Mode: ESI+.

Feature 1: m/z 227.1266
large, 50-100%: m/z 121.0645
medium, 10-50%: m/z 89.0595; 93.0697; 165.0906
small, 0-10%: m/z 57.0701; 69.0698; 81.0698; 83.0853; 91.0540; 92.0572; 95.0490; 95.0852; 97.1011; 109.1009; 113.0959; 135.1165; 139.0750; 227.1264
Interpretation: Likely formula C12H18O4 ([M+H]+, ion C12H19O4+). Confidence 0.81. RT 2.3 min.
Structure candidates for C12H18O4 [M+H]+, most likely first: 2-[2-(2-phenoxyethoxy)ethoxy]ethanol, OCCOCCOCCOc1ccccc1 (43%); other (57%)
Assigned peaks: 69.0698 C5H9+; 81.0698 C6H9+; 83.0853 C6H11+; 89.0595 C4H9O2+; 91.0540 C7H7+; 93.0697 C7H9+; 95.0490 C6H7O+; 95.0852 C7H11+; 109.1009 C8H13+; 121.0645 C8H9O+; 165.0906 C10H13O2+ (C2H6O2 lost); 227.1264 C12H19O4+ precursor

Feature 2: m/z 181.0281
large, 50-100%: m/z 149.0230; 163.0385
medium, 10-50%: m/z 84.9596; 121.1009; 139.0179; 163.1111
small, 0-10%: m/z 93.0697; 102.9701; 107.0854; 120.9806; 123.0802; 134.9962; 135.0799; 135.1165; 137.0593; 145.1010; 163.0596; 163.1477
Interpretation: Neutral losses: C2H2O to 139.0179. RT 9.8 min.

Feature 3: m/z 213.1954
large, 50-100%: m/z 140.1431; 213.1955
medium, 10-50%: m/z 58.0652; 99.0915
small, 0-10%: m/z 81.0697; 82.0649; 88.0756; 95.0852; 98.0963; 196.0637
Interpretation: Ion formula probably C12H25N2O+. Confidence 0.65. RT 9.9 min.
Assigned peaks: 58.0652 C3H8N+; 81.0697 C6H9+; 88.0756 C4H10NO+; 98.0963 C6H12N+; 99.0915 C5H11N2+; 140.1431 C9H18N+ (C3H7NO lost); 213.1955 C12H25N2O+ precursor

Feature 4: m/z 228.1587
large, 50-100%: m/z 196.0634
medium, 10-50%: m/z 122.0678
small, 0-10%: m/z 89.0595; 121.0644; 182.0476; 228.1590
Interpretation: Ion formula probably C12H22NO3+. Another ion of the same compound would help confirm this. Some main peaks are unassigned, so the spectrum may be mixed. RT 12.1 min.

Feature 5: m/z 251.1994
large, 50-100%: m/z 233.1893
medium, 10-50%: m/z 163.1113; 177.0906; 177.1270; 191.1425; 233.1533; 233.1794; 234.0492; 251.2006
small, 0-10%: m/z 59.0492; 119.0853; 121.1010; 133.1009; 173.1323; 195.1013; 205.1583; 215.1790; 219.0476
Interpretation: Likely formula C16H26O2 ([M+H]+, ion C16H27O2+). Confidence 0.79. RT 17.2 min.
Assigned peaks: 59.0492 C3H7O+; 119.0853 C9H11+; 121.1010 C9H13+; 133.1009 C10H13+; 163.1113 C11H15O+ (C5H12O lost); 173.1323 C13H17+ (C3H10O2 lost); 177.1270 C12H17O+ (C4H10O lost); 191.1425 C13H19O+ (C3H8O lost); 205.1583 C14H21O+ (C2H6O lost); 215.1790 C16H23+ (2 H2O lost); 233.1893 C16H25O+ (H2O lost); 251.2006 C16H27O2+ precursor

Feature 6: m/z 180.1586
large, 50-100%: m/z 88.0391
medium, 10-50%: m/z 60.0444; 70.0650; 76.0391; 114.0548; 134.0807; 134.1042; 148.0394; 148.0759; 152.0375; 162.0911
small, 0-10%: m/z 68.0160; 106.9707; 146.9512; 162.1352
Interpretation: Unknown. RT 13.4 min.

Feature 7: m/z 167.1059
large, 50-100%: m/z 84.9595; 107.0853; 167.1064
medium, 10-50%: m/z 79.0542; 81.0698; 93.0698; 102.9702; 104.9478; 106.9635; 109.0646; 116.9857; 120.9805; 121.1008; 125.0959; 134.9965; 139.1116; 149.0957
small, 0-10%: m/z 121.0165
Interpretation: The ion is C10H15O2+. Confidence 1.00. RT 14.2 min.
Assigned peaks: 79.0542 C6H7+ (C4H8O2 lost); 81.0698 C6H9+ (C4H6O2 lost); 93.0698 C7H9+ (C3H6O2 lost); 107.0853 C8H11+ (C2H4O2 lost); 109.0646 C7H9O+ (C3H6O lost); 121.1008 C9H13+ (CH2O2 lost); 125.0959 C8H13O+ (C2H2O lost); 139.1116 C9H15O+ (CO lost); 149.0957 C10H13O+ (H2O lost); 167.1064 C10H15O2+ precursor

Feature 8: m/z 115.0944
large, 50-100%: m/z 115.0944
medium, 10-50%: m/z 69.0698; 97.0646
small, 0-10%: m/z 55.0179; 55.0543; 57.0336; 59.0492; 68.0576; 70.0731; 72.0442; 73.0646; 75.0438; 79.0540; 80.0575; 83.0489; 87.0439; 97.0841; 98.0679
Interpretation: Neutral losses: H2O + NH3 to 80.0575. RT 5.4 min.

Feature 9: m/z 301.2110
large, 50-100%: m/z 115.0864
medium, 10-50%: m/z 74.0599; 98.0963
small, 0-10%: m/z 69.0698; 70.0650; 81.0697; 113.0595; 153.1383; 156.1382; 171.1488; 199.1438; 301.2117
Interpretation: Ion formula probably C15H29N2O4+. Confidence 0.51. RT 11.6 min.
Assigned peaks: 69.0698 C5H9+; 74.0599 C3H8NO+; 81.0697 C6H9+; 98.0963 C6H12N+; 113.0595 C6H9O2+; 115.0864 C5H11N2O+; 171.1488 C9H19N2O+; 301.2117 C15H29N2O4+ precursor

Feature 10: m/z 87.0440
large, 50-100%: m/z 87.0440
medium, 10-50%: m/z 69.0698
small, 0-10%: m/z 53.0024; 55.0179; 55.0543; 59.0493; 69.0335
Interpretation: Ion formula probably C4H7O2+. May be an in-source fragment. RT 13.0 min.

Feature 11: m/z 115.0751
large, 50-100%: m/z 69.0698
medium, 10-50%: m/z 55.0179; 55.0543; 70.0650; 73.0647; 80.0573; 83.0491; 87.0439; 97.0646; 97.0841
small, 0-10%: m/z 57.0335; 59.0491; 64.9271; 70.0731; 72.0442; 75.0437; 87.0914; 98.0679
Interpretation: Neutral losses: H2O to 97.0646, C2H4 to 87.0439, C2H2O to 73.0647, CH2O2 to 69.0698. Small ions: 97.0646 C6H9O+, 87.0439 C4H7O2+, 83.0491 C5H7O+, 73.0647 C4H9O+, 72.0442 C3H6NO+, 70.0650 C4H8N+, 69.0698 C5H9+, 59.0491 C3H7O+, 57.0335 C3H5O+, 55.0543 C4H7+, 55.0179 C3H3O+. RT 2.0 min.

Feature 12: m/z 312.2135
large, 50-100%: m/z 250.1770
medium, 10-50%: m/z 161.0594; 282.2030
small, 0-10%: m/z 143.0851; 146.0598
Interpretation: Neutral losses: CH2O to 282.2030. Ranked ion formulas (unconfirmed): C15H31NNaO4+ (92% of fragment height). RT 16.9 min.

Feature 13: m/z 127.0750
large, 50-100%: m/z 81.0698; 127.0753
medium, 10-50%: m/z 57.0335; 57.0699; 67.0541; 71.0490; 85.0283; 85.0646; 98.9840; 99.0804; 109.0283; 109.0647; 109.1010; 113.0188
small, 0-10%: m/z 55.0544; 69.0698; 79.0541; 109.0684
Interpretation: Likely formula C7H10O2 ([M+H]+, ion C7H11O2+). Confidence 0.86. RT 3.1 min.
Structure candidates for C7H10O2 [M+H]+, most likely first: 5-methylhex-4-ene-2,3-dione, CC(=O)C(=O)C=C(C)C (12%); 2-oxohept-3-enal, CCCC=CC(=O)C=O (6%); CC1CC(C)C(=O)C1=O (6%); 2-methylhex-2-enedial, CC(C=O)=CCCC=O (5%); other (71%)
Assigned peaks: 55.0544 C4H7+ (C3H4O2 lost); 57.0335 C3H5O+ (C4H6O lost); 57.0699 C4H9+ (C3H2O2 lost); 67.0541 C5H7+ (C2H4O2 lost); 69.0698 C5H9+ (C2H2O2 lost); 71.0490 C4H7O+ (C3H4O lost); 79.0541 C6H7+ (CH4O2 lost); 81.0698 C6H9+ (CH2O2 lost); 85.0283 C4H5O2+ (C3H6 lost); 85.0646 C5H9O+ (C2H2O lost); 99.0804 C6H11O+ (CO lost); 109.0647 C7H9O+ (H2O lost); 127.0753 C7H11O2+ precursor

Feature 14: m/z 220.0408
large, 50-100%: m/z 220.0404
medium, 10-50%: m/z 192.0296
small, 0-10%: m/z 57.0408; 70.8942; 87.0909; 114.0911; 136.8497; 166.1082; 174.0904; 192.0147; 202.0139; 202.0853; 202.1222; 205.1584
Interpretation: No annotation. RT 13.2 min.

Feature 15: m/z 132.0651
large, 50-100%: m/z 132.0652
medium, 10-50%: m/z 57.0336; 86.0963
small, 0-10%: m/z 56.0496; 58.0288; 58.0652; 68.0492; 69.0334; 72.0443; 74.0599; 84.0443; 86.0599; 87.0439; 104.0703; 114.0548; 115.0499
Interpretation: The ion is C5H10NO3+. Confidence 1.00. RT 3.8 min.
Structure candidates for C5H9NO3 [M+H]+, most likely first: [2-(hydroxymethyl)-4,5-dihydro-1,3-oxazol-4-yl]methanol, OCC1=NC(CO)CO1 (5%); [4-(hydroxymethyl)-5H-1,3-oxazol-4-yl]methanol, OCC1(CO)COC=N1 (5%); other (90%)
Assigned peaks: 56.0496 C3H6N+ (C2H4O3 lost); 57.0336 C3H5O+ (C2H5NO2 lost); 58.0288 C2H4NO+ (C3H6O2 lost); 69.0334 C4H5O+ (CH5NO2 lost); 72.0443 C3H6NO+ (C2H4O2 lost); 74.0599 C3H8NO+ (C2H2O2 lost); 84.0443 C4H6NO+ (CH4O2 lost); 86.0599 C4H8NO+ (CH2O2 lost); 87.0439 C4H7O2+ (CH3NO lost); 104.0703 C4H10NO2+ (CO lost); 114.0548 C5H8NO2+ (H2O lost); 132.0652 C5H10NO3+ precursor

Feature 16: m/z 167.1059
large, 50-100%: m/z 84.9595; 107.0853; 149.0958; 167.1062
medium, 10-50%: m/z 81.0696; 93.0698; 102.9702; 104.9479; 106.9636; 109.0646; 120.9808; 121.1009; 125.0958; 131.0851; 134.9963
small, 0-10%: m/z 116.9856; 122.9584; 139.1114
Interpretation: The ion is C10H15O2+. Confidence 1.00. RT 12.0 min.
Assigned peaks: 81.0696 C6H9+ (C4H6O2 lost); 93.0698 C7H9+ (C3H6O2 lost); 107.0853 C8H11+ (C2H4O2 lost); 109.0646 C7H9O+ (C3H6O lost); 121.1009 C9H13+ (CH2O2 lost); 125.0958 C8H13O+ (C2H2O lost); 131.0851 C10H11+ (2 H2O lost); 139.1114 C9H15O+ (CO lost); 149.0958 C10H13O+ (H2O lost); 167.1062 C10H15O2+ precursor

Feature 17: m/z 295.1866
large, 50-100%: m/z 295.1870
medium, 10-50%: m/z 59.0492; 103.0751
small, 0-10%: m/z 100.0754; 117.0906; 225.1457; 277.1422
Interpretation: Small ions: 117.0906 C6H13O2+, 103.0751 C5H11O2+, 100.0754 C5H10NO+, 59.0492 C3H7O+. RT 14.3 min.

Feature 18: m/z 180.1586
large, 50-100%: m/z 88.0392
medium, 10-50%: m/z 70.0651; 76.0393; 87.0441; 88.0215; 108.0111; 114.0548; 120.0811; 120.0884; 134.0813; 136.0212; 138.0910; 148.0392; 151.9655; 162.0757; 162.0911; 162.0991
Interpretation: Unassigned. RT 14.2 min.

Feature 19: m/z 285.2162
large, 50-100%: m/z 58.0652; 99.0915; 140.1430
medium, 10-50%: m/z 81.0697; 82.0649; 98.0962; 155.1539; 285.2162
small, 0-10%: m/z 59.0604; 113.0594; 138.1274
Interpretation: Ion formula probably C15H29N2O3+. Confidence 0.65. RT 9.7 min.
Assigned peaks: 58.0652 C3H8N+; 59.0604 C2H7N2+; 81.0697 C6H9+; 82.0649 C5H8N+; 98.0962 C6H12N+; 99.0915 C5H11N2+; 113.0594 C6H9O2+; 140.1430 C9H18N+; 155.1539 C9H19N2+; 285.2162 C15H29N2O3+ precursor

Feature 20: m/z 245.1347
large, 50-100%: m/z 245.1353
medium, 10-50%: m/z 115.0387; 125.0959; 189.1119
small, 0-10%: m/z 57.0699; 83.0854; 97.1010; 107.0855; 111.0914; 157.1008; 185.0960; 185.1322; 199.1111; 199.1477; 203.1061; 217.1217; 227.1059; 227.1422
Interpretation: Small ions: 157.1008 C12H13+, 107.0855 C8H11+, 83.0854 C6H11+, 57.0699 C4H9+. RT 14.3 min.

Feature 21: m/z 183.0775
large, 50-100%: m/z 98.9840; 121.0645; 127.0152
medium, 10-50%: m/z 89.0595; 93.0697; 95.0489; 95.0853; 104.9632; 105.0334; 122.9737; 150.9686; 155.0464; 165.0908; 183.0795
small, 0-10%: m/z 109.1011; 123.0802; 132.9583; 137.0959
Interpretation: [M+H]+ of C6H15O4P; a weak lead is Triethyl phosphate, CCOP(=O)(OCC)OCC or something close to it. RT 5.9 min.

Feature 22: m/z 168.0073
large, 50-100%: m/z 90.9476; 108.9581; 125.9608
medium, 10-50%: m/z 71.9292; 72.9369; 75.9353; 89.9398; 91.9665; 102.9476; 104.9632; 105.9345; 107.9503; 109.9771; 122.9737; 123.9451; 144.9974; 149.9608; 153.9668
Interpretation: Reads as inorganic or metal-containing ion. Confidence 0.80. RT 3.9 min.

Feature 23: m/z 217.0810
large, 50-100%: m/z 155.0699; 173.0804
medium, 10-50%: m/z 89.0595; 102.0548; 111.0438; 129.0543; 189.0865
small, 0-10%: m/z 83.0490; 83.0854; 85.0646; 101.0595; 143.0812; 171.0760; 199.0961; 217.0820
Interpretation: Likely formula C8H12N2O5 ([M+H]+, ion C8H13N2O5+). RT 7.9 min.

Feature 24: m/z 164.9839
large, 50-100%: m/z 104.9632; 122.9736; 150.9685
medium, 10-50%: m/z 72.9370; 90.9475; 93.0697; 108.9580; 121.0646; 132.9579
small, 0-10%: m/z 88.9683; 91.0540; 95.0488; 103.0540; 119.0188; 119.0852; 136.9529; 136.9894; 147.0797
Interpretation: Likely iron adduct ion: FeC3H9O4+. Confidence 0.97. RT 8.9 min.

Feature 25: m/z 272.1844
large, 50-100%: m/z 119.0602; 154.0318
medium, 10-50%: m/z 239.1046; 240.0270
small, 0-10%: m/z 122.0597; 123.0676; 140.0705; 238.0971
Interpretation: Small ions: 140.0705 C7H10NO2+, 119.0602 C7H7N2+. RT 12.9 min.

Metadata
Instrument: Q Exactive HF
Study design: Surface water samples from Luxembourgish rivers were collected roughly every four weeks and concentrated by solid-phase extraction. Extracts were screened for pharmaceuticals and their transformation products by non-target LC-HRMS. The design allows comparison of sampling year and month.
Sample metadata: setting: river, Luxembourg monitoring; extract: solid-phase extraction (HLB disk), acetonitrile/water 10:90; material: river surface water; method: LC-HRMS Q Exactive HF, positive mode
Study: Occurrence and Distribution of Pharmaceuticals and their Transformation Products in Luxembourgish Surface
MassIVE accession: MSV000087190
